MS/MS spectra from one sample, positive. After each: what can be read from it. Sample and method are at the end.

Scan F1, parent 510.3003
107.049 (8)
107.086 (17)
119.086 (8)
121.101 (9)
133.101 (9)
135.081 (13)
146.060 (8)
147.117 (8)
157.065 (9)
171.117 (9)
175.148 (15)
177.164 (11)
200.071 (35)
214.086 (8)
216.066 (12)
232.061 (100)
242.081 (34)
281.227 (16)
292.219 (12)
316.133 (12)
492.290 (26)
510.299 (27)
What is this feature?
Tentative composition C34H40NO3+. This ion alone may not settle the call. RT 8.1 min.
Peak assignments: 510.299 precursor; 492.290 C34H38NO2+ loss of H2O; 316.133 C21H18NO2+ loss of C13H22O; 292.219 C22H28+•; 281.227 C21H29+; 242.081 C14H12NO3+; 216.066 C12H10NO3+; 214.086 C13H12NO2+; 200.071 C12H10NO2+; 177.164 C13H21+; 175.148 C13H19+; 171.117 C13H15+; 157.065 C11H9O+; 147.117 C11H15+; 146.060 C9H8NO+; 135.081 C9H11O+; 133.101 C10H13+; 121.101 C9H13+; 119.086 C9H11+; 107.086 C8H11+; 107.049 C7H7O+

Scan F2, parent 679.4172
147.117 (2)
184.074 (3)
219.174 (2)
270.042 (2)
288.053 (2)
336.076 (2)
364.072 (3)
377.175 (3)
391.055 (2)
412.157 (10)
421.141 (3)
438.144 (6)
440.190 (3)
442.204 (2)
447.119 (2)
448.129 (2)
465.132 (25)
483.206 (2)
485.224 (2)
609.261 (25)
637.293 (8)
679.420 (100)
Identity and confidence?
Ion formula C39H60NaO8+; adduct and structure open. This ion alone may not settle the call. RT 8.1 min.

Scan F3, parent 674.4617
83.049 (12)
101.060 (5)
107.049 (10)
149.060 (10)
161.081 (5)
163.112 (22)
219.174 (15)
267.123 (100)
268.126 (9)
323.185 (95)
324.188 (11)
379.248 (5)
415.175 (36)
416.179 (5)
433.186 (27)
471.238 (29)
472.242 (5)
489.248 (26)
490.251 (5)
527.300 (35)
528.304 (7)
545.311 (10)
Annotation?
Likely CC(C)(C)c1cc(CCC(=O)OCC(CO)(CO)COC(=O)CCc2cc(C(C)(C)C)c(O)c(C(C)(C)C)c2)cc(C(C)(C)C)c1O (C39H60O8, [M+NH4]+). Likely class: Benzene and substituted derivatives. RT 8.1 min.
Peak assignments: 545.311 C31H45O8+ loss of C8H19N; 489.248 C27H37O8+ loss of C12H27N; 433.186 C23H29O8+; 379.248 C22H35O5+; 323.185 C18H27O5+; 267.123 C14H19O5+; 219.174 C15H23O+ (*Cc1cc(C(C)(C)C)c(O)c(C(C)(C)C)c1); 163.112 C11H15O+; 161.081 C7H13O4+; 149.060 C9H9O2+; 107.049 C7H7O+ hydroxybenzyl; 101.060 C5H9O2+; 83.049 C5H7O+
Structure candidates for C39H60O8 [M+NH4]+, most likely first: 76% CC(C)(C)c1cc(CCC(=O)OCC(CO)(CO)COC(=O)CCc2cc(C(C)(C)C)c(O)c(C(C)(C)C)c2)cc(C(C)(C)C)c1O; 24% not listed

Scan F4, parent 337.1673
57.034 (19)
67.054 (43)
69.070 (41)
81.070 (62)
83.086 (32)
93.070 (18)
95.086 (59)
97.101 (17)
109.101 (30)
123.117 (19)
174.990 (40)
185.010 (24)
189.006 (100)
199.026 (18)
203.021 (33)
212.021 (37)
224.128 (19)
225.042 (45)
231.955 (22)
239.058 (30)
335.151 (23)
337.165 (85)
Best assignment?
Likely metal adduct ion. RT 8.1 min.

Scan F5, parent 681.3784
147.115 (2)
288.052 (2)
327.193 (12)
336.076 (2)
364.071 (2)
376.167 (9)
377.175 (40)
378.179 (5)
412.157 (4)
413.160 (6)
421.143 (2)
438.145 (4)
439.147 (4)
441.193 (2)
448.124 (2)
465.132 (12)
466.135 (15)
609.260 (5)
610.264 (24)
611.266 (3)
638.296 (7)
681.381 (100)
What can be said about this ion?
Tentative composition C38H58NaO7S+. This ion alone may not settle the call. RT 8.2 min.

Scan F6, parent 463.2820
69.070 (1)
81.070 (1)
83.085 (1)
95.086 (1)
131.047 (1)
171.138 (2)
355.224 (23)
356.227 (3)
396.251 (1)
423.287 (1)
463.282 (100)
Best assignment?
C28H40NaO4+; most likely C28H40O4 as [M+Na]+. No structure assigned. RT 8.2 min.
Peak assignments: 463.282 precursor; 355.224 C21H32NaO3+ loss of C7H8O; 171.138 C10H19O2+; 69.070 C5H9+
Structure candidates for C28H40O4 [M+Na]+, most likely first: 48% Jiangxienone, CC(C)C(C)C=CC(C)C1CCC2C(=CC(=O)OC3(C)CCC=CC3=O)C(=O)CCC21C; 52% not listed

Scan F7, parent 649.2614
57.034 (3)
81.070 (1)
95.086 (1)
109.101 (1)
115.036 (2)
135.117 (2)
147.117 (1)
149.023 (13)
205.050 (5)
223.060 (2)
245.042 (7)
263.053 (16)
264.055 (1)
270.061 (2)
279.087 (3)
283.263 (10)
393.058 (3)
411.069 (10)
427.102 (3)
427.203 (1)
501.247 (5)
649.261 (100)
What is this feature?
C34H42NaO11+; most likely C34H42O11 as [M+Na]+. No structure assigned. RT 8.2 min.
Peak assignments: 649.261 precursor; 427.102 C22H19O9+; 411.069 C19H16NaO9+; 393.058 C19H14NaO8+; 283.263 C18H35O2+; 279.087 C14H15O6+; 263.053 C11H12NaO6+; 245.042 C11H10NaO5+; 223.060 C11H11O5+; 205.050 C11H9O4+; 149.023 C8H5O3+; 147.117 C11H15+; 135.117 C10H15+; 115.036 C3H8NaO3+; 109.101 C8H13+; 95.086 C7H11+; 81.070 C6H9+; 57.034 C3H5O+

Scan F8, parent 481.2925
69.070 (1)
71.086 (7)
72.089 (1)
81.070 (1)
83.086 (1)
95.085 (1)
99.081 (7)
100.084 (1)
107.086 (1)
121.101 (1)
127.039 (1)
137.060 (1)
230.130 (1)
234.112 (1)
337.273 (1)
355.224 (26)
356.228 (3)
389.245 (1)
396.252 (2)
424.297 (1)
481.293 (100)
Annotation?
C28H42NaO5+; most likely C28H42O5 as [M+Na]+. No structure assigned. Likely class: Prenol lipids. RT 8.2 min.
Peak assignments: 481.293 precursor; 355.224 C21H32NaO3+ loss of C7H10O2; 99.081 C6H11O+; 81.070 C6H9+; 71.086 C5H11+; 69.070 C5H9+
Structure candidates for C28H42O5 [M+Na]+, most likely first: 30% Chaxine B, CC(C)C(C)C=CC(C)C1CCC2C(=CC(=O)OC3(C)CCC(O)CC3=O)C(=O)CCC21C; 5% CC(C)C(C)C=CC(C)C1CCC2C(=CC(=O)OC3CCC(C)(O)C(=O)C3)C(=O)CCC21C; 65% not listed

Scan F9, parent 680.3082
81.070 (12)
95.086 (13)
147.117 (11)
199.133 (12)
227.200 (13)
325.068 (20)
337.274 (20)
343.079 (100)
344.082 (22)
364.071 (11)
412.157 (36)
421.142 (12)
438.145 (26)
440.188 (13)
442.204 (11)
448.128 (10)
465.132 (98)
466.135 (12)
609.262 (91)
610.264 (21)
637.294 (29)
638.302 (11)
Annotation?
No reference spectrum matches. No formula scored well. Small ions: 147.117 C11H15+, 95.086 C7H11+, 81.070 C6H9+. RT 8.2 min.

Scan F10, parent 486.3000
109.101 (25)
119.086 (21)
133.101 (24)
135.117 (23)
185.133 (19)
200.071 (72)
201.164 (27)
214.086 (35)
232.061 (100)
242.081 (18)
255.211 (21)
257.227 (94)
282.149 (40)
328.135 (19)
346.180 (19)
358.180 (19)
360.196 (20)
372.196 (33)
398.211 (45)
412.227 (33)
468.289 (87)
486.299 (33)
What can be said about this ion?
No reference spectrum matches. Ranked ion formulas (unconfirmed): C24H44N3O5S+ 0.14. Neutral losses: H2O to 468.289. Small ions: 135.117 C10H15+, 133.101 C10H13+, 119.086 C9H11+, 109.101 C8H13+. RT 8.3 min.

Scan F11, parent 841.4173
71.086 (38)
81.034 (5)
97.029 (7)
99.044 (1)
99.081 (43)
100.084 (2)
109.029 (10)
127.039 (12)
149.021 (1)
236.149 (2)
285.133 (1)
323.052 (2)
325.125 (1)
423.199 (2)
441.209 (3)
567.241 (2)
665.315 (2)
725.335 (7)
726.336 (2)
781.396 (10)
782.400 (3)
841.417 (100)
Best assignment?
Tentative composition C40H66NaO17+. RT 8.3 min.
Peak assignments: 841.417 precursor; 781.396 C38H62NaO15+ loss of C2H4O2; 725.335 C34H54NaO15+ loss of C6H12O2; 665.315 C32H50NaO13+ loss of C8H16O4; 567.241 C26H40NaO12+; 441.209 C20H34NaO9+; 423.199 C20H32NaO8+; 127.039 C6H7O3+; 109.029 C6H5O2+; 99.081 C6H11O+; 97.029 C5H5O2+; 81.034 C5H5O+; 71.086 C5H11+

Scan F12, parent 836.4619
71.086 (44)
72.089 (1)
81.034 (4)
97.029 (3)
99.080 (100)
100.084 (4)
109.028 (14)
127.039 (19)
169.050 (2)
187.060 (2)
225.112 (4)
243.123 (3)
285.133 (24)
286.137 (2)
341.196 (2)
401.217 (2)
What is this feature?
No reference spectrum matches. No formula scored well. Small ions: 127.039 C6H7O3+, 109.028 C6H5O2+, 99.080 C6H11O+, 71.086 C5H11+. RT 8.3 min.

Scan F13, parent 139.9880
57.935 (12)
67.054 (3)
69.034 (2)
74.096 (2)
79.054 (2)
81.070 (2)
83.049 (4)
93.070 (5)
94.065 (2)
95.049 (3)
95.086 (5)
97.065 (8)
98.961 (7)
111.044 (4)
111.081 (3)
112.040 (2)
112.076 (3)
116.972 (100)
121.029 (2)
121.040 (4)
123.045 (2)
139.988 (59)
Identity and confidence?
Likely inorganic or metal-containing ion. RT 8.3 min.

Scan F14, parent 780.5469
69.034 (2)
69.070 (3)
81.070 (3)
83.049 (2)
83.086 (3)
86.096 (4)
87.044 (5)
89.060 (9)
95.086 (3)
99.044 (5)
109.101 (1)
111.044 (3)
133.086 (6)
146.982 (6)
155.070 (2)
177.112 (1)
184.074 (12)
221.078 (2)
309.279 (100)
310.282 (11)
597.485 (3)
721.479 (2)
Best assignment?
C40H78NO13+; most likely C40H74O13 as [M+NH4]+. No structure assigned. A better scan would help confirm this. RT 8.3 min.
Peak assignments: 309.279 C20H37O2+; 184.074 C9H12O4+•; 133.086 C6H13O3+; 99.044 C5H7O2+; 89.060 C4H9O2+; 87.044 C4H7O2+

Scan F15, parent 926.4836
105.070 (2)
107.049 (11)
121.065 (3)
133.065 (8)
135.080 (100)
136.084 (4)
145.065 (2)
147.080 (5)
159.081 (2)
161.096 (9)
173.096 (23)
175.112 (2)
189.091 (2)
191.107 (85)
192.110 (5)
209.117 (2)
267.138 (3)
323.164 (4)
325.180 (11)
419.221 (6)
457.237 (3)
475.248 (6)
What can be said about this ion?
Tentatively CC(C)(c1ccc(OCC(O)COc2ccc(C(C)(C)c3ccc(OCC4CO4)cc3)cc2)cc1)c1ccc(OCC(O)COc2ccc(C(C)(C)c3ccc(OCC4CO4)cc3)cc2)cc1 (C57H64O10, [M+NH4]+). Likely class: Benzene and substituted derivatives. RT 8.3 min.
Peak assignments: 475.248 C30H35O5+; 419.221 C27H31O4+; 325.180 C21H25O3+; 191.107 C12H15O2+; 173.096 C12H13O+; 161.096 C11H13O+; 147.080 C10H11O+; 135.080 C9H11O+; 133.065 C9H9O+; 107.049 C7H7O+
Structure candidates for C57H64O10 [M+NH4]+, most likely first: 65% CC(C)(c1ccc(OCC(O)COc2ccc(C(C)(C)c3ccc(OCC4CO4)cc3)cc2)cc1)c1ccc(OCC(O)COc2ccc(C(C)(C)c3ccc(OCC4CO4)cc3)cc2)cc1; 35% not listed

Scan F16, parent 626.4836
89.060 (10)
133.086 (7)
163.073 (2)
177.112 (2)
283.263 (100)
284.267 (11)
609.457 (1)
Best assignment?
[M+NH4]+ of C32H64O10; probably CCCCCCCCCCCCCCCC(=O)OCCOCCOCCOCCOCCOCCOCCOCCO or a near isomer. Likely class: Fatty Acyls. RT 8.3 min.
Peak assignments: 283.263 C18H35O2+; 133.086 C6H13O3+; 89.060 C4H9O2+
Structure candidates for C32H64O10 [M+NH4]+, most likely first: 79% CCCCCCCCCCCCCCCC(=O)OCCOCCOCCOCCOCCOCCOCCOCCO; 21% not listed

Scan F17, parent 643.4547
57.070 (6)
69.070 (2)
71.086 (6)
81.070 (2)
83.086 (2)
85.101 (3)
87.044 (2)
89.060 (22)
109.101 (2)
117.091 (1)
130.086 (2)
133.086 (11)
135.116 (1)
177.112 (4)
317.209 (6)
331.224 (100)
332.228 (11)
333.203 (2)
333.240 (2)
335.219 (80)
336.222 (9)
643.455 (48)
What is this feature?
Tentative composition C39H63O7+. A better scan would help confirm this. RT 8.3 min.

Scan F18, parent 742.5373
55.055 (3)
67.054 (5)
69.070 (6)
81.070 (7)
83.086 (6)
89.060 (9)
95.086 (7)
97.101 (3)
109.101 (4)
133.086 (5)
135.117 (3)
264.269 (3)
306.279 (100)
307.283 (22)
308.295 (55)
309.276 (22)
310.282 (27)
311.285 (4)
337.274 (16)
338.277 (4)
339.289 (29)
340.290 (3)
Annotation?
[M+H]+ of C41H76NO8P; a weak lead is LNAPE 18:1/N-18:2, CCCCCC=CCC=CCCCCCCCC(=O)NCCOP(=O)(O)OCC(O)COC(=O)CCCCCCCC=CCCCCCCCC or something close to it. Likely class: Glycerophospholipids. RT 8.4 min.
Peak assignments: 339.289 C21H39O3+; 337.274 C21H37O3+; 308.295 C20H38NO+; 306.279 C20H36NO+; 95.086 C7H11+; 83.086 C6H11+; 81.070 C6H9+; 69.070 C5H9+; 67.054 C5H7+
Structure candidates for C41H76NO8P [M+H]+, most likely first: 54% LNAPE 18:1/N-18:2, CCCCCC=CCC=CCCCCCCCC(=O)NCCOP(=O)(O)OCC(O)COC(=O)CCCCCCCC=CCCCCCCCC; 46% not listed

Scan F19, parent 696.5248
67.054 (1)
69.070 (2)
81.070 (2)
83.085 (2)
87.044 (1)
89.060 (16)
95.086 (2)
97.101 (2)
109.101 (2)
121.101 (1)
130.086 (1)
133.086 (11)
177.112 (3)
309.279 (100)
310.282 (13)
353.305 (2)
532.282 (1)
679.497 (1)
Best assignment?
[M+NH4]+ of C36H70O11; a weak lead is CCCCCCCCC=CCCCCCCCC(=O)OCCOCCOCCOCCOCCOCCOCCOCCOCCO or something close to it. Likely class: Fatty Acyls. RT 8.4 min.
Peak assignments: 309.279 C20H37O2+; 133.086 C6H13O3+; 89.060 C4H9O2+
Structure candidates for C36H70O11 [M+NH4]+, most likely first: 65% CCCCCCCCC=CCCCCCCCC(=O)OCCOCCOCCOCCOCCOCCOCCOCCOCCO; 35% not listed

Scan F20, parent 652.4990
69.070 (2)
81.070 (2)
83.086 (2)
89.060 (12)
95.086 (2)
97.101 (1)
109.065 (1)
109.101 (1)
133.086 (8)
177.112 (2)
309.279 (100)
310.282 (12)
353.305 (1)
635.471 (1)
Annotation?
[M+NH4]+ of C34H66O10; a weak lead is CCCCCCCCC=CCCCCCCCC(=O)OCCOCCOCCOCCOCCOCCOCCOCCO or something close to it. Likely class: Fatty Acyls. RT 8.5 min.
Peak assignments: 309.279 C20H37O2+
Structure candidates for C34H66O10 [M+NH4]+, most likely first: 59% CCCCCCCCC=CCCCCCCCC(=O)OCCOCCOCCOCCOCCOCCOCCOCCO; 41% not listed

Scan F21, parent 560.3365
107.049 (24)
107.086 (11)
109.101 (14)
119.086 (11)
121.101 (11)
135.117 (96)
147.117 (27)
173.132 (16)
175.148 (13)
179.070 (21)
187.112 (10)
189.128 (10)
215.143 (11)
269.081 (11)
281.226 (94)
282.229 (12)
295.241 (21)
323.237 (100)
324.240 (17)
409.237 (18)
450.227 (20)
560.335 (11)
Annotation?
Tentative composition C35H46NO5+. This ion alone may not settle the call. RT 8.5 min.
Peak assignments: 560.335 precursor; 450.227 C27H32NO5+ loss of C8H14; 409.237 C26H33O4+ loss of C9H13NO; 323.237 C23H31O+; 295.241 C22H31+; 281.226 C21H29+; 269.081 C16H13O4+; 215.143 C15H19O+; 189.128 C13H17O+; 187.112 C13H15O+; 179.070 C10H11O3+; 175.148 C13H19+; 173.132 C13H17+; 147.117 C11H15+; 135.117 C10H15+; 121.101 C9H13+; 119.086 C9H11+; 109.101 C8H13+; 107.086 C8H11+; 107.049 C7H7O+

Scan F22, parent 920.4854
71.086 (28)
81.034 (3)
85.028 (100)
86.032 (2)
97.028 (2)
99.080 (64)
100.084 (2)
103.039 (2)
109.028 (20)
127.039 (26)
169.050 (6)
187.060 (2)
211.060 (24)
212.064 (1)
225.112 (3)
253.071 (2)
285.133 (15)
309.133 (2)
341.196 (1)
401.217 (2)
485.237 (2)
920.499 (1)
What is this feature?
C44H74NO19+; most likely C44H70O19 as [M+NH4]+. No structure assigned. RT 8.5 min.
Peak assignments: 285.133 C14H21O6+; 211.060 C10H11O5+; 169.050 C8H9O4+; 127.039 C6H7O3+; 109.028 C6H5O2+; 99.080 C6H11O+; 85.028 C4H5O2+; 71.086 C5H11+

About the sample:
Organism or sample type: Alternaria
MS platform: Q Exactive
Study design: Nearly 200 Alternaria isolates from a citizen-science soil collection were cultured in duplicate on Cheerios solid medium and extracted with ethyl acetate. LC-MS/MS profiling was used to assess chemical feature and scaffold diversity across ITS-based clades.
Material: fungal culture extract
Extract: ethyl acetate
Method: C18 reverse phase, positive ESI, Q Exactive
Time: 3 weeks
Project: Chemical and Genetic Fungal Diversity
Keywords: LCMS, ALTERNARIA
